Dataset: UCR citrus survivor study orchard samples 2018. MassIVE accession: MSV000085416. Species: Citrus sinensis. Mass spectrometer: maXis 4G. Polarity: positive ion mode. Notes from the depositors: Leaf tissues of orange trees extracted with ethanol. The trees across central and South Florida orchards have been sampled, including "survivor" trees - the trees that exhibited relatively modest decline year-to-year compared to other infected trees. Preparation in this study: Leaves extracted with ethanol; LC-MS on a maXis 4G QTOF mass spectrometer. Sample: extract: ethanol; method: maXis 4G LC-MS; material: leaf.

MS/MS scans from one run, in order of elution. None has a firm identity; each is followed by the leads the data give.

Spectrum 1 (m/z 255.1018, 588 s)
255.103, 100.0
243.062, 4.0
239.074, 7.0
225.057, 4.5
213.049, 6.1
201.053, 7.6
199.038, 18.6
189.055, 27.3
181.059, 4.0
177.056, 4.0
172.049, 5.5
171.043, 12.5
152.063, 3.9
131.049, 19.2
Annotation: Tentatively 3-(alpha,alpha-dimethylallyl)psoralen, C=CC(C)(C)c1cc2cc3ccoc3cc2oc1=O (C16H14O3, [M+H]+). Class: Coumarins and derivatives.
Peak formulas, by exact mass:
- 131.049 C9H7O+
- 152.063 C12H8+•
- 171.043 C11H7O2+ (C5H8O lost)
- 189.055 C11H9O3+ (C5H6 lost)
- 199.038 C12H7O3+ (C4H8 lost)
- 255.103 precursor
Candidates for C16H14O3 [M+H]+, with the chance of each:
- 0.58 3-(alpha,alpha-dimethylallyl)psoralen, C=CC(C)(C)c1cc2cc3ccoc3cc2oc1=O
- 0.05 6-(2,2-dimethylcyclopropyl)furo[3,2-g]chromen-7-one, CC1(C)CC1c1cc2cc3ccoc3cc2oc1=O
- 0.37 other

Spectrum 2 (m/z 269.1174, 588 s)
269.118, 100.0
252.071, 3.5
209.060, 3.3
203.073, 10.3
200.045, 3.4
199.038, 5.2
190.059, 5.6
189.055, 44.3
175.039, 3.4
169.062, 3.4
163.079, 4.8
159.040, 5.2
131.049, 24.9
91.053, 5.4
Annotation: Tentative composition C17H17O3+.
Peak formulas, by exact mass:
- 131.049 C9H7O+
- 175.039 C10H7O3+ (C7H10 lost)
- 189.055 C11H9O3+ (C6H8 lost)
- 199.038 C12H7O3+ (C5H10 lost)
- 209.060 C14H9O2+ (C3H8O lost)
- 269.118 precursor

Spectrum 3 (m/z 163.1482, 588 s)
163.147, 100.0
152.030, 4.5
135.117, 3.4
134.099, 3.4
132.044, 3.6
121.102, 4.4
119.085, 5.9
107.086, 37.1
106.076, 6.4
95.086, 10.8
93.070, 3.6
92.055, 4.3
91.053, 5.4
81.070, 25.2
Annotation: Composition C12H19+; not identified further. A better scan would help confirm this.
Peak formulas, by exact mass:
- 81.070 C6H9+ (C6H10 lost)
- 93.070 C7H9+ (C5H10 lost)
- 95.086 C7H11+ (C5H8 lost)
- 107.086 C8H11+ (C4H8 lost)
- 119.085 C9H11+ (C3H8 lost)
- 121.102 C9H13+ (C3H6 lost)
- 135.117 C10H15+ (C2H4 lost)
- 163.147 precursor

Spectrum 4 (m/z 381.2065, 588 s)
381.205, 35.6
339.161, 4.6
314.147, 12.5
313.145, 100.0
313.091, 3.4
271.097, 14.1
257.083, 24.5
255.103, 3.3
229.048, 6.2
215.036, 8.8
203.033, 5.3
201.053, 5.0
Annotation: C24H29O4+; most likely C24H28O4 as [M+H]+. No structure assigned. A better scan would help confirm this.
Peak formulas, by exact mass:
- 203.033 C11H7O4+
- 229.048 C13H9O4+
- 271.097 C16H15O4+
- 313.145 C19H21O4+ (C5H8 lost)
- 381.205 precursor

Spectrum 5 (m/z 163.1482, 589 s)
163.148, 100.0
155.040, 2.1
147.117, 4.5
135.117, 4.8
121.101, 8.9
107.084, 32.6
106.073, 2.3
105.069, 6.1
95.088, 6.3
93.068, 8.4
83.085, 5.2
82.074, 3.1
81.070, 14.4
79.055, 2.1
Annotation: Composition C12H19+; not identified further. A better scan would help confirm this.

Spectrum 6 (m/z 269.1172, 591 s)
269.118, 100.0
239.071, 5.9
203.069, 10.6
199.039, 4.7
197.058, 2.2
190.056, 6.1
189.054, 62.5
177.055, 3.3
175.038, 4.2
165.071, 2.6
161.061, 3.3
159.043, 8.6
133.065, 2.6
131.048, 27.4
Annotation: Tentative composition C17H17O3+. A better scan would help confirm this.
Peak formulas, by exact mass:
- 133.065 C9H9O+
- 159.043 C10H7O2+
- 165.071 C13H9+
- 175.038 C10H7O3+ (C7H10 lost)
- 177.055 C10H9O3+ (C7H8 lost)
- 189.054 C11H9O3+ (C6H8 lost)
- 199.039 C12H7O3+ (C5H10 lost)
- 203.069 C12H11O3+ (C5H6 lost)
- 239.071 C15H11O3+ (C2H6 lost)
- 269.118 precursor

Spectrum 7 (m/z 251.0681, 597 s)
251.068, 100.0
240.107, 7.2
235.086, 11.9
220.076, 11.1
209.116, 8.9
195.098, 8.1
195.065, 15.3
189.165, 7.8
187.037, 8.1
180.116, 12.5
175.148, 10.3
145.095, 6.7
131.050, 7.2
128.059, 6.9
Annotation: Composition C14H12NaO3+; not identified further. Another ion of the same compound would help confirm this.

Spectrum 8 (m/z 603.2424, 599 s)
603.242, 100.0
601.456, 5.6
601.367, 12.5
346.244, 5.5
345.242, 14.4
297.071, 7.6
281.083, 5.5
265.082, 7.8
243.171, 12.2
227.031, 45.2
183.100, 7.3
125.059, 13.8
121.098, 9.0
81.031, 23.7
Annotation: Tentative composition C29H40NaO12+.
Peak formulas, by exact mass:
- 81.031 C3H6NaO+
- 125.059 C7H9O2+
- 183.100 C8H16NaO3+
- 227.031 C11H8NaO4+
- 243.171 C15H24NaO+
- 281.083 C8H18NaO9+
- 345.242 C22H33O3+
- 603.242 precursor

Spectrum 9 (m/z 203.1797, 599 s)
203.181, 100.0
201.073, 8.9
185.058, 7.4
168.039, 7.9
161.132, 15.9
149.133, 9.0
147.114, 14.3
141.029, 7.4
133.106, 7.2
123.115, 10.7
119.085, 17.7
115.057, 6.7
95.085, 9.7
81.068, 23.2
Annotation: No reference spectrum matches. Formula: undetermined. Neutral losses: C3H6 to 161.132. Small ions: 161.132 C12H17+, 149.133 C11H17+, 119.085 C9H11+, 95.085 C7H11+.

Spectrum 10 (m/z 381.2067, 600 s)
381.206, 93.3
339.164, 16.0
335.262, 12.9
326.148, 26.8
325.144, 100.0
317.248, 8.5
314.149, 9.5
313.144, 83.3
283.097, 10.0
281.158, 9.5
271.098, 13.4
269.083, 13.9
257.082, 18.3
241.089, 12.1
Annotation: [M+H]+ of C24H28O4; probably Clausarin, C=CC(C)(C)c1cc2c(O)c3c(c(C(C)(C)C=C)c2oc1=O)OC(C)(C)C=C3 or a near isomer. Class: Coumarins and derivatives. A better scan would help confirm this.
Peak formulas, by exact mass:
- 257.082 C15H13O4+
- 283.097 C17H15O4+ (C7H14 lost)
- 313.144 C19H21O4+ (C5H8 lost)
- 325.144 C20H21O4+ (C4H8 lost)
- 381.206 precursor
Candidates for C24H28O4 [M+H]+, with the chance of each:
- 0.10 Clausarin, C=CC(C)(C)c1cc2c(O)c3c(c(C(C)(C)C=C)c2oc1=O)OC(C)(C)C=C3
- 0.90 other

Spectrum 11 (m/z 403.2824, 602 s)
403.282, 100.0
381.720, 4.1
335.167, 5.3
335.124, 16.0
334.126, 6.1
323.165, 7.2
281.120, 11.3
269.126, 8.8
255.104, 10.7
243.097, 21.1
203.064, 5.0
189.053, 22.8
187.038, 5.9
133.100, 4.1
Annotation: Tentative composition C23H40NaO4+. Another ion of the same compound would help confirm this.

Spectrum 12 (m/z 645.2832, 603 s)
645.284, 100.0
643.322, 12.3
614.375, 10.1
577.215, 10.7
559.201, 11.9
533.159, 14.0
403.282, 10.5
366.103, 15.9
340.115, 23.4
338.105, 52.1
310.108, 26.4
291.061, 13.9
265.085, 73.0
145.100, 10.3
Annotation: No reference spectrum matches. Formula: undetermined.

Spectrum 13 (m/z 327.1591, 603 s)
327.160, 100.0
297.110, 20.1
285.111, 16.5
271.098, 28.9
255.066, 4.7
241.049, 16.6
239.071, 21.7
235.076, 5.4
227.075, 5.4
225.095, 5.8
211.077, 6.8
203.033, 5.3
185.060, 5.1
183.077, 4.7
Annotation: Composition C20H23O4+; not identified further. A better scan would help confirm this.

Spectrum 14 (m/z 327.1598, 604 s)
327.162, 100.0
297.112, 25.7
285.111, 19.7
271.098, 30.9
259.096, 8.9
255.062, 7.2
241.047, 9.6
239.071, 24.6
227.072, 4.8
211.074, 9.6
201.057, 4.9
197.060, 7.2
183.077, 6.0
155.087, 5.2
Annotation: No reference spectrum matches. Formula: undetermined. Neutral losses: C5H8 to 259.096.

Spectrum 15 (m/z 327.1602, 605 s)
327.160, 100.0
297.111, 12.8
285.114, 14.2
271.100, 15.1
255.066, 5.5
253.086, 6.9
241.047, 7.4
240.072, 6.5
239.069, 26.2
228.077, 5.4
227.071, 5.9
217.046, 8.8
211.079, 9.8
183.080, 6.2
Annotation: Composition C20H23O4+; not identified further. A better scan would help confirm this.

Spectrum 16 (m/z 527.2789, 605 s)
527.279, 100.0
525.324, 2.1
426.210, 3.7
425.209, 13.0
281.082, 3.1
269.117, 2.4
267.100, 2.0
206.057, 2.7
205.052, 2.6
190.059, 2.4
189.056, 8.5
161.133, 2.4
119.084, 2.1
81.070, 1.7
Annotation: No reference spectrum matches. Formula: undetermined. Small ions: 161.133 C12H17+, 81.070 C6H9+.

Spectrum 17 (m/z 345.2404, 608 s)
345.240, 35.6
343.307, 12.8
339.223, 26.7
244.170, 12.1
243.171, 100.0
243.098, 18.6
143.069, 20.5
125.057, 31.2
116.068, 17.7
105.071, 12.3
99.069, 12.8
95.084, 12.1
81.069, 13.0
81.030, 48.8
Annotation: Tentative composition C20H34NaO3+.
Peak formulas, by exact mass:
- 81.030 C3H6NaO+
- 105.071 C8H9+
- 125.057 C5H10NaO2+
- 243.171 C15H24NaO+
- 345.240 precursor

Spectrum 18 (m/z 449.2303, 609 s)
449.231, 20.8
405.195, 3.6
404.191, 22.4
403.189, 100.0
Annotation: C26H34NaO5+; most likely C26H34O5 as [M+Na]+. No structure assigned.
Peak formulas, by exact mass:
- 403.189 C24H28NaO4+ (C2H6O lost)
- 449.231 precursor

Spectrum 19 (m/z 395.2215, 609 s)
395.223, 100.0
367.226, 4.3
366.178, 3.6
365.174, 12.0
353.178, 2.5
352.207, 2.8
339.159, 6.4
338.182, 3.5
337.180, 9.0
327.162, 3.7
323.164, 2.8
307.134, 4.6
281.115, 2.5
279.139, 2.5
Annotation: Tentative composition C25H31O4+.
Peak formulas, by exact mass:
- 279.139 C19H19O2+
- 307.134 C20H19O3+ (C5H12O lost)
- 323.164 C21H23O3+ (C4H8O lost)
- 337.180 C22H25O3+ (C3H6O lost)
- 339.159 C21H23O4+ (C4H8 lost)
- 365.174 C23H25O4+ (C2H6 lost)
- 367.226 C24H31O3+ (CO lost)
- 395.223 precursor
Candidates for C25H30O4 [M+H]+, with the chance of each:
- 0.21 2-(3,5-ditert-butyl-4-methoxyphenyl)-7-methoxychromen-4-one, COc1ccc2c(=O)cc(-c3cc(C(C)(C)C)c(OC)c(C(C)(C)C)c3)oc2c1
- 0.06 COc1ccc(C=Cc2c(CC=C(C)C)c(O)cc3c2CC(C(C)(C)O)O3)cc1
- 0.73 other

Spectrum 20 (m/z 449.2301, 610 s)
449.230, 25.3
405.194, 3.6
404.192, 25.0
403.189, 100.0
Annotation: C26H34NaO5+; most likely C26H34O5 as [M+Na]+. No structure assigned.
Peak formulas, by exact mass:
- 403.189 C24H28NaO4+ (C2H6O lost)
- 449.230 precursor

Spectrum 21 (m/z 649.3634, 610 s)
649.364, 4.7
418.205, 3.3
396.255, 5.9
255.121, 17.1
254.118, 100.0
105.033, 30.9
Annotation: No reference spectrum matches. Formula candidates: C41H49N2O5+ (score 0.14, explains 92%).

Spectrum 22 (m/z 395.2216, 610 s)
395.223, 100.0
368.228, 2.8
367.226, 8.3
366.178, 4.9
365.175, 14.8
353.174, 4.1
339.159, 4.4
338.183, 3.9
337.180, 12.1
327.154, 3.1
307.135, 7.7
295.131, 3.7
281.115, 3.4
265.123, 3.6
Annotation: Tentative composition C25H31O4+.
Peak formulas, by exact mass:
- 265.123 C18H17O2+
- 337.180 C22H25O3+ (C3H6O lost)
- 339.159 C21H23O4+ (C4H8 lost)
- 353.174 C22H25O4+ (C3H6 lost)
- 365.175 C23H25O4+ (C2H6 lost)
- 367.226 C24H31O3+ (CO lost)
- 395.223 precursor

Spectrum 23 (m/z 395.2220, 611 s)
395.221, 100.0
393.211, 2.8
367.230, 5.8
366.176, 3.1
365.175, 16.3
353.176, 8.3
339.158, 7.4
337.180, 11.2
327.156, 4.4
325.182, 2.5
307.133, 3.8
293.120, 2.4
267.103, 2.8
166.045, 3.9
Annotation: Tentative composition C25H31O4+.
Peak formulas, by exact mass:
- 267.103 C17H15O3+
- 307.133 C20H19O3+ (C5H12O lost)
- 337.180 C22H25O3+ (C3H6O lost)
- 339.158 C21H23O4+ (C4H8 lost)
- 353.176 C22H25O4+ (C3H6 lost)
- 365.175 C23H25O4+ (C2H6 lost)
- 395.221 precursor
Candidates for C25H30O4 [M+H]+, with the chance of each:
- 0.09 2-(3,5-ditert-butyl-4-methoxyphenyl)-7-methoxychromen-4-one, COc1ccc2c(=O)cc(-c3cc(C(C)(C)C)c(OC)c(C(C)(C)C)c3)oc2c1
- 0.05 C=CC(C)(C)c1cc2c(OC)c3c(c(C(C)(C)C=C)c2oc1=O)OC(C)(C)C=C3
- 0.86 other

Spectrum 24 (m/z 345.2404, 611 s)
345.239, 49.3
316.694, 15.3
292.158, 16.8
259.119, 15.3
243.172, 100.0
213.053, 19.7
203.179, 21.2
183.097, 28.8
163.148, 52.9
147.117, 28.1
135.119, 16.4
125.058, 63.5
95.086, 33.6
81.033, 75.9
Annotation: Tentative composition C20H34NaO3+.

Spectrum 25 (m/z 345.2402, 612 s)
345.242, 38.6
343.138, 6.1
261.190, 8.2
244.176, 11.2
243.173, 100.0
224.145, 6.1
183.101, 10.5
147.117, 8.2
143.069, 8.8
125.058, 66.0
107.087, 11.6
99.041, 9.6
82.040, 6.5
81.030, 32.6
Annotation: C20H34NaO3+; most likely C20H34O3 as [M+Na]+. No structure assigned. Class: Prenol lipids.
Peak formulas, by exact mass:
- 81.030 C3H6NaO+
- 99.041 C3H8NaO2+
- 125.058 C5H10NaO2+
- 147.117 C11H15+
- 183.101 C10H15O3+
- 243.173 C17H23O+
- 345.242 precursor

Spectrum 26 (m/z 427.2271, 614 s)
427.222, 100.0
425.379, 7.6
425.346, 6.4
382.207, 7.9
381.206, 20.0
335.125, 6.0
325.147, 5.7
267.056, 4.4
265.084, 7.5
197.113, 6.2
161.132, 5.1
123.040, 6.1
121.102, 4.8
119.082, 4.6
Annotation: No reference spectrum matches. Formula: undetermined. Neutral losses: CH3NO to 382.207. Small ions: 161.132 C12H17+.

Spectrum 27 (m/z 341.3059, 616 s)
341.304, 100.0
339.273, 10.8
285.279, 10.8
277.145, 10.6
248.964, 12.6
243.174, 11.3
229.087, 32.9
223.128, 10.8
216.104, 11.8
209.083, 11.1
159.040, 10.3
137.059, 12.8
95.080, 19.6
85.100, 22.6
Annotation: Tentative composition C21H41O3+. A better scan would help confirm this.

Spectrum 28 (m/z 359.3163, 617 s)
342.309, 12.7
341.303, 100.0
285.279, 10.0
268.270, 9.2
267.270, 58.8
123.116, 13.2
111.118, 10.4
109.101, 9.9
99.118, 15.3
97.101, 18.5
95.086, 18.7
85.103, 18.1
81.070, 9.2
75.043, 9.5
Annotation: Likely the lipid MG 18:0 (C21H42O4, [M+H]+).
Peak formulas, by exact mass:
- 75.043 C3H7O2+
- 81.070 C6H9+
- 95.086 C7H11+
- 97.101 C7H13+
- 99.118 C7H15+
- 109.101 C8H13+
- 123.116 C9H15+
- 285.279 C18H37O2+ (C3H6O2 lost)
- 341.303 C21H41O3+ (H2O lost)

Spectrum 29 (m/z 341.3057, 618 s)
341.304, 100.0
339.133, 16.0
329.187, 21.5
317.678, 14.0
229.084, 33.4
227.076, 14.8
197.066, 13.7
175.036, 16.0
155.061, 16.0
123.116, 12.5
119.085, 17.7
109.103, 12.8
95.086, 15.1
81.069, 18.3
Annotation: Composition C21H41O3+; not identified further. A better scan would help confirm this. Some main peaks are unassigned, so the spectrum may be mixed.
